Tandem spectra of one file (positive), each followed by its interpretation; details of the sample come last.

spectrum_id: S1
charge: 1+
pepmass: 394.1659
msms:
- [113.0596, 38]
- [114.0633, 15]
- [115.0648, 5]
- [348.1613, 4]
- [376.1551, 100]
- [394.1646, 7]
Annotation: Precursor loses H2O to 376.1551. Fragments with one fitting formula: 113.0596 C6H9O2+. Ranked ion formulas (unconfirmed): C17H30Cl2N3O3+ 0.14. Elutes at 293 s.

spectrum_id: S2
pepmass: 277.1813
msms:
- [55.0547, 12, "C4H7+"]
- [67.0546, 26, "C5H7+"]
- [69.0702, 17, "C5H9+"]
- [71.0858, 10, "C5H11+"]
- [79.0544, 28, "C6H7+"]
- [81.0700, 39, "C6H9+"]
- [83.0857, 13, "C6H11+"]
- [91.0542, 16, "C7H7+"]
- [93.0699, 67, "C7H9+"]
- [95.0491, 9, "C6H7O+"]
- [95.0855, 29, "C7H11+"]
- [105.0699, 17, "C8H9+"]
- [107.0855, 43, "C8H11+"]
- [109.1012, 16, "C8H13+"]
- [119.0855, 19, "C9H11+"]
- [121.1012, 31, "C9H13+"]
- [133.1011, 20, "C10H13+"]
- [135.1167, 36, "C10H15+"]
- [145.1012, 8, "C11H13+"]
- [147.1168, 20, "C11H15+"]
- [149.1325, 25, "C11H17+"]
- [151.0754, 8, "C9H11O2+"]
- [161.1325, 16, "C12H17+"]
- [163.1117, 10, "C11H15O+"]
- [163.1481, 13, "C12H19+"]
- [175.1481, 10, "C13H19+"]
- [221.1536, 100, "C14H21O2+ (C3H4O lost)"]
- [259.2057, 15]
Annotation: Best ion formula, uncertain: C17H25O3+. Estimated probability 0.79. Elutes at 344 s.

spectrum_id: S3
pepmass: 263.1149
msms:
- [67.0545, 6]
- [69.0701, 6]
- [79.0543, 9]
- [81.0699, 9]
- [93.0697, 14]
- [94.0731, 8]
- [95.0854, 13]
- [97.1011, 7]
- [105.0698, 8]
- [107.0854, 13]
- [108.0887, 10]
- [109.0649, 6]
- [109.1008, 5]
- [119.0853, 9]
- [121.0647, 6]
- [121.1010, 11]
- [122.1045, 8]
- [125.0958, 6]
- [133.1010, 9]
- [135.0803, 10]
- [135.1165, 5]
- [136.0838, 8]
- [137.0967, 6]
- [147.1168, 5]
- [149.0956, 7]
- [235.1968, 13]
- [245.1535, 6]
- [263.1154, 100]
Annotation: Fragments with one fitting formula: 147.1168 C11H15+, 135.0803 C9H11O+, 133.1010 C10H13+, 125.0958 C8H13O+, 121.1010 C9H13+, 121.0647 C8H9O+, 119.0853 C9H11+, 109.1008 C8H13+, 109.0649 C7H9O+, 107.0854 C8H11+, 105.0698 C8H9+, 97.1011 C7H13+, 95.0854 C7H11+, 93.0697 C7H9+, 81.0699 C6H9+, 79.0543 C6H7+, 69.0701 C5H9+, 67.0545 C5H7+. Elutes at 265 s.

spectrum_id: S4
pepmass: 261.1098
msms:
- [67.0546, 6, "C5H7+"]
- [69.0701, 9, "C5H9+"]
- [79.0545, 8, "C6H7+"]
- [81.0699, 13, "C6H9+"]
- [93.0697, 17, "C7H9+"]
- [95.0856, 17, "C7H11+"]
- [105.0699, 7, "C8H9+"]
- [107.0855, 10, "C8H11+"]
- [109.1012, 10, "C8H13+"]
- [117.0701, 6, "C9H9+"]
- [119.0858, 8, "C9H11+"]
- [121.1014, 18, "C9H13+"]
- [131.0857, 6, "C10H11+"]
- [133.1012, 13, "C10H13+"]
- [135.1169, 11, "C10H15+"]
- [145.1010, 11, "C11H13+"]
- [147.1167, 13, "C11H15+"]
- [149.0959, 11, "C10H13O+"]
- [149.1324, 7, "C11H17+"]
- [159.1169, 9, "C12H15+"]
- [161.1324, 12]
- [163.1114, 8, "C11H15O+ (C2H3NaO3 lost)"]
- [163.1478, 7]
- [173.1328, 6]
- [187.1477, 6]
- [203.1776, 7]
- [243.2109, 33]
- [261.1097, 100, "precursor"]
Annotation: C13H18NaO4+; most likely C13H18O4 as [M+Na]+. No structure assigned. Estimated probability 0.76. Elutes at 367 s.

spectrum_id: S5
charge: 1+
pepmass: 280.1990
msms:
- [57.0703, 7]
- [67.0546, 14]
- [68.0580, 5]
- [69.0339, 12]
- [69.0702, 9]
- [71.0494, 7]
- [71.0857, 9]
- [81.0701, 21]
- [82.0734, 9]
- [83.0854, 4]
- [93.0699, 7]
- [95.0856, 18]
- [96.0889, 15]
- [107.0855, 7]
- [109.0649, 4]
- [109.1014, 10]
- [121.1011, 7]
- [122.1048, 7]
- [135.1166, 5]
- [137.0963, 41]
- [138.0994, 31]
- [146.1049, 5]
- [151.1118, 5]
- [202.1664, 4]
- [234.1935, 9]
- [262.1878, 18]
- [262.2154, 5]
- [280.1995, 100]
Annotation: Precursor loses H2O to 262.1878, CH2O2 to 234.1935. Fragments with one fitting formula: 109.1014 C8H13+, 95.0856 C7H11+, 83.0854 C6H11+, 81.0701 C6H9+, 71.0857 C5H11+, 71.0494 C4H7O+, 69.0702 C5H9+, 69.0339 C4H5O+, 67.0546 C5H7+, 57.0703 C4H9+. Elutes at 346 s.

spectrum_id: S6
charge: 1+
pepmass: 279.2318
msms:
- [55.0547, 8, "C4H7+"]
- [57.0703, 9, "C4H9+"]
- [67.0545, 46, "C5H7+"]
- [69.0701, 11, "C5H9+"]
- [71.0494, 6, "C4H7O+"]
- [71.0858, 9, "C5H11+"]
- [79.0544, 8, "C6H7+"]
- [81.0700, 75, "C6H9+"]
- [83.0856, 8, "C6H11+"]
- [93.0699, 13, "C7H9+"]
- [95.0855, 100, "C7H11+"]
- [97.1012, 6, "C7H13+"]
- [99.0803, 8, "C6H11O+"]
- [105.0698, 5, "C8H9+"]
- [107.0854, 12, "C8H11+"]
- [109.1011, 59, "C8H13+"]
- [119.0855, 6, "C9H11+"]
- [121.1011, 12, "C9H13+"]
- [123.1167, 18, "C9H15+"]
- [133.1011, 9, "C10H13+"]
- [135.1168, 10, "C10H15+"]
- [137.0960, 87, "C9H13O+"]
- [137.1319, 5, "C10H17+"]
- [147.1168, 8, "C11H15+"]
- [151.1116, 6, "C10H15O+"]
- [163.1115, 5, "C11H15O+"]
- [261.2211, 6, "C18H29O+ (H2O lost)"]
- [279.2319, 37, "precursor"]
Annotation: Probably FA 18:3, C18H30O2, as [M+H]+. Estimated probability 0.80. Elutes at 408 s.

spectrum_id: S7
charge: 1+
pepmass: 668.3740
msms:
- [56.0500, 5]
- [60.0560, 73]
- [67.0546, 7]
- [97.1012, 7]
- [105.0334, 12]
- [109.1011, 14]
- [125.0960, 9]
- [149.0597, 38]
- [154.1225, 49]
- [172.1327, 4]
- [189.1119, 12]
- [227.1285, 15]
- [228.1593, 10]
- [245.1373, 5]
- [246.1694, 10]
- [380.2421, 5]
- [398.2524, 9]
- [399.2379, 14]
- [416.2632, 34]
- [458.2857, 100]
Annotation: Fragments with one fitting formula: 154.1225 C9H16NO+, 125.0960 C8H13O+, 109.1011 C8H13+, 97.1012 C7H13+, 67.0546 C5H7+, 56.0500 C3H6N+. Elutes at 293 s.

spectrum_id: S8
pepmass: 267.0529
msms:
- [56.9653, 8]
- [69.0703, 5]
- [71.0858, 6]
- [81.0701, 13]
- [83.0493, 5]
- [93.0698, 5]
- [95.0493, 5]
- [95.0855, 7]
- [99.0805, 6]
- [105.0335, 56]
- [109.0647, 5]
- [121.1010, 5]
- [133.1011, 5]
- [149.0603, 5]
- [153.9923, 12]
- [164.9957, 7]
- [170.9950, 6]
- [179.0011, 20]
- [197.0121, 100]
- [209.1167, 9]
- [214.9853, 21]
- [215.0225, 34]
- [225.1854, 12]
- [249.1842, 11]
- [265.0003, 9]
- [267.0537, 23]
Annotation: Fragments with one fitting formula: 99.0805 C6H11O+, 95.0855 C7H11+, 81.0701 C6H9+, 71.0858 C5H11+, 69.0703 C5H9+. Ranked ion formulas (unconfirmed): C9H15O7S+ 0.46. Elutes at 351 s.

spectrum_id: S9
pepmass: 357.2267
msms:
- [60.0561, 100]
- [67.0545, 48, "C5H7+"]
- [68.0578, 19]
- [69.0701, 16, "C5H9+"]
- [71.0858, 10, "C5H11+"]
- [81.0700, 76, "C6H9+"]
- [82.0733, 29]
- [83.0855, 12, "C6H11+"]
- [87.0261, 12]
- [93.0699, 13, "C7H9+"]
- [95.0856, 58, "C7H11+"]
- [96.0889, 26]
- [107.0855, 11, "C8H11+"]
- [109.1010, 25, "C8H13+"]
- [110.1044, 18]
- [119.0854, 11, "C9H11+"]
- [121.1013, 12, "C9H13+"]
- [123.1167, 16, "C9H15+"]
- [124.1198, 10]
- [135.1167, 13, "C10H15+"]
- [137.1325, 12, "C10H17+"]
- [141.1272, 11, "C9H17O+"]
- [158.1182, 19]
- [262.2237, 14]
- [280.2350, 40]
- [296.2126, 43]
- [314.2220, 14]
- [339.2827, 14]
Annotation: Best ion formula, uncertain: C19H33O6+. Estimated probability 0.80. Elutes at 298 s.

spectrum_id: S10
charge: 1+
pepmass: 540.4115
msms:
- [57.0340, 100, "C3H5O+"]
- [59.0496, 27, "C3H7O+"]
- [60.0561, 8]
- [81.0701, 14, "C6H9+"]
- [83.0856, 7, "C6H11+"]
- [95.0856, 6, "C7H11+"]
- [97.1012, 12, "C7H13+"]
- [99.0803, 16, "C6H11O+"]
- [115.0754, 17, "C6H11O2+"]
- [117.0908, 8, "C6H13O2+"]
- [125.0961, 12, "C8H13O+"]
- [157.1223, 46, "C9H17O2+"]
- [180.9912, 7]
- [193.1705, 6]
- [211.0922, 5]
- [353.0284, 6]
Annotation: C27H58NO9+; most likely C27H54O9 as [M+NH4]+. No structure assigned. Estimated probability 0.86. Elutes at 361 s.
Chance of each structure for C27H54O9 [M+NH4]+: C=CCOCC(C)OCC(C)OCC(C)OCC(C)OCC(C)OCC(C)OCC(C)OCC(C)O (in silico): 19% | C=CCOC(C)COC(C)COC(C)COC(C)COC(C)COC(C)COC(C)COC(C)CO (in silico): 3% | none of these: 78%

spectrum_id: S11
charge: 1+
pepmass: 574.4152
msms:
- [57.0340, 6, "C3H5O+"]
- [59.0496, 100, "C3H7O+"]
- [115.0754, 4, "C6H11O2+"]
- [117.0909, 35, "C6H13O2+"]
- [175.1328, 11, "C9H19O3+"]
Annotation: C27H60NO11+; most likely C27H56O11 as [M+NH4]+. No structure assigned. Estimated probability 0.73. Elutes at 262 s.
Chance of each structure for C27H56O11 [M+NH4]+: CC(O)COC(C)COC(C)COC(C)COC(C)COC(C)COC(C)COC(C)COC(CO)CO (in silico): 9% | CC(CO)OCC(C)OCC(C)OCC(C)OCC(C)OCC(C)OCC(C)OCCOCCOCCO (in silico): 3% | none of these: 88%

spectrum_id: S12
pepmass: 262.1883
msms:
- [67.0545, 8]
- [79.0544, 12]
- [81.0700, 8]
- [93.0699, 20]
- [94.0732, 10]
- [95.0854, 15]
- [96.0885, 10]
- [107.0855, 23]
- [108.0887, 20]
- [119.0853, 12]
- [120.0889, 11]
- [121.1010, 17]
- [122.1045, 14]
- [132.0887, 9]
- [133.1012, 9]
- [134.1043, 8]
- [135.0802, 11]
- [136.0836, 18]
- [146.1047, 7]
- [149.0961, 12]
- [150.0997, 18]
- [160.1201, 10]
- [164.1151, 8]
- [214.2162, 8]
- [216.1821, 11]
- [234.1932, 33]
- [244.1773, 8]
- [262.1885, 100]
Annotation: Best ion formula, uncertain: C17H25O2+. What was isolated is the M+1 isotope of that ion. Elutes at 266 s.

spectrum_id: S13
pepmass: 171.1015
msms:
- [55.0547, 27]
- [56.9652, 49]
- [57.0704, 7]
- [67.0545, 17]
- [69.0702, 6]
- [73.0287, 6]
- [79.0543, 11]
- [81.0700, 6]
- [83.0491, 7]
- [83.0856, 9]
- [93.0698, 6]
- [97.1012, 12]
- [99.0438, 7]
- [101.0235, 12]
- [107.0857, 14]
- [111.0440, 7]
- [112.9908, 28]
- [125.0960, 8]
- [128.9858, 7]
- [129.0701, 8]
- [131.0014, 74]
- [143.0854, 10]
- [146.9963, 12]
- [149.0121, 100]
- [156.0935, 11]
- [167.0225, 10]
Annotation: Composition C9H15O3+; not identified further. Some main peaks are unassigned, so the spectrum may be mixed. Elutes at 261 s.

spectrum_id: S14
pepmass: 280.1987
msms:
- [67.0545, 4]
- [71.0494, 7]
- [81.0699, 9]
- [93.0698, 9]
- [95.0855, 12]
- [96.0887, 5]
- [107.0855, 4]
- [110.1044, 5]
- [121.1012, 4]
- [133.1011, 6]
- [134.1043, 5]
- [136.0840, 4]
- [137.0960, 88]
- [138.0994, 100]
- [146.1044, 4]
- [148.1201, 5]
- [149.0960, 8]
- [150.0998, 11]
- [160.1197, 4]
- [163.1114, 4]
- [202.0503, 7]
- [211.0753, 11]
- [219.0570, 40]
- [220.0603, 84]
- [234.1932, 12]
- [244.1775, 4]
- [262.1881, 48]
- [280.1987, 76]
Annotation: Best ion formula, uncertain: C17H27O3+. What was isolated is the M+1 isotope of that ion. Elutes at 289 s.

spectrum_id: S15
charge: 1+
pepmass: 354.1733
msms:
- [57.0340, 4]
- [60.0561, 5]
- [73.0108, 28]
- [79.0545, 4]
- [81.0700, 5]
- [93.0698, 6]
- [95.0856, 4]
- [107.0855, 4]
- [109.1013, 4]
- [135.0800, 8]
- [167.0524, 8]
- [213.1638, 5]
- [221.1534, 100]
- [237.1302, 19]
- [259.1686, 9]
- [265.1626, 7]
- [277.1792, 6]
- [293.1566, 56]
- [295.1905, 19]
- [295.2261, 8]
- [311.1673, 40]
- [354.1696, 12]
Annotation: Precursor loses HNCO to 311.1673. Ranked ion formulas (unconfirmed): C18H28NO4S+ 0.86. Top candidate: [M+H]+ of C18H27NO4S. Assuming C18H28NO4S+: assigned ions: 311.1673 C17H27O3S+, 295.1905 C17H27O4+, 293.1566 C17H25O2S+, 277.1792 C17H25O3+, 265.1626 C16H25OS+, 259.1686 C17H23O2+, 237.1302 C14H21OS+, 221.1534 C14H21O2+, 213.1638 C16H21+, 167.0524 C9H11OS+, 135.0800 C9H11O+, 109.1013 C8H13+, 107.0855 C8H11+, 95.0856 C7H11+, 93.0698 C7H9+, 81.0700 C6H9+, 79.0545 C6H7+, 73.0108 C3H5S+, 57.0340 C3H5O+. Elutes at 303 s.

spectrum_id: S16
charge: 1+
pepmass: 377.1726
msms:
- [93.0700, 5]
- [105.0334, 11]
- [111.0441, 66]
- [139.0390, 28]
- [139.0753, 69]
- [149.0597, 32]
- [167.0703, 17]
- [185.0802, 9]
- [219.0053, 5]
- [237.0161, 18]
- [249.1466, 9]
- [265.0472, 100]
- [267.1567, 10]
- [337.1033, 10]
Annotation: Fragments with one fitting formula: 139.0753 C8H11O2+, 139.0390 C7H7O3+, 111.0441 C6H7O2+, 93.0700 C7H9+. Ranked ion formulas (unconfirmed): C17H30O7P+ 0.38. Elutes at 347 s.

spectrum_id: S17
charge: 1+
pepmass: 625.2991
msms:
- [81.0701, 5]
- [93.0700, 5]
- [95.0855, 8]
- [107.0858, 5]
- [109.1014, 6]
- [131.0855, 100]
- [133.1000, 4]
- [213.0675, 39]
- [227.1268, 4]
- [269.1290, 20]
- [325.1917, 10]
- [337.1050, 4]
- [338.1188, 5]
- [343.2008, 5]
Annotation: Fragments with one fitting formula: 131.0855 C10H11+, 109.1014 C8H13+, 95.0855 C7H11+. Elutes at 354 s.

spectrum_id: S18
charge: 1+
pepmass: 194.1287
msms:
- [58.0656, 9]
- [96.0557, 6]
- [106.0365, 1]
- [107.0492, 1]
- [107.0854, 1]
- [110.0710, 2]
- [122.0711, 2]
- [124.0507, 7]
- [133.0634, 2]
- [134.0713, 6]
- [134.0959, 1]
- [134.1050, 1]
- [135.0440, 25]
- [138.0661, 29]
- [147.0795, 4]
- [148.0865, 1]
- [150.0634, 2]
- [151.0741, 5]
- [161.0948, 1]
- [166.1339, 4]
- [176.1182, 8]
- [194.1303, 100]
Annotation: Precursor loses H2O to 176.1182, CO to 166.1339, C4H8 to 138.0661. Fragments with one fitting formula: 166.1339 C9H16N3+, 138.0661 C6H8N3O+, 134.0713 C7H8N3+, 124.0507 C5H6N3O+, 122.0711 C6H8N3+, 110.0710 C5H8N3+, 107.0854 C8H11+, 96.0557 C4H6N3+, 58.0656 C3H8N+. Elutes at 270 s.

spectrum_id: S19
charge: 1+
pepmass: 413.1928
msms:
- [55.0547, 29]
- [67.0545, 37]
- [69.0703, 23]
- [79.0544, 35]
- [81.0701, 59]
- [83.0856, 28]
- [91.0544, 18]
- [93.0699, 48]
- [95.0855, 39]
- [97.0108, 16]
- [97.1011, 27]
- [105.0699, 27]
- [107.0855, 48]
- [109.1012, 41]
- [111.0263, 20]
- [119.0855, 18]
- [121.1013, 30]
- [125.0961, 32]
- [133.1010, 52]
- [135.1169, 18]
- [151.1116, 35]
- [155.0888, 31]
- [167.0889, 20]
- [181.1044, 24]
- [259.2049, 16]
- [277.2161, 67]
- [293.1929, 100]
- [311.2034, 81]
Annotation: Fragments with one fitting formula: 151.1116 C10H15O+, 135.1169 C10H15+, 133.1010 C10H13+, 125.0961 C8H13O+, 121.1013 C9H13+, 119.0855 C9H11+, 109.1012 C8H13+, 107.0855 C8H11+, 105.0699 C8H9+, 97.1011 C7H13+, 95.0855 C7H11+, 93.0699 C7H9+, 91.0544 C7H7+, 83.0856 C6H11+, 81.0701 C6H9+, 79.0544 C6H7+, 69.0703 C5H9+, 67.0545 C5H7+, 55.0547 C4H7+. Ranked ion formulas (unconfirmed): C20H33N2O3S2+ 0.25. Elutes at 293 s.

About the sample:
Source given for the study: environmental samples
MS platform: Q Exactive
Method: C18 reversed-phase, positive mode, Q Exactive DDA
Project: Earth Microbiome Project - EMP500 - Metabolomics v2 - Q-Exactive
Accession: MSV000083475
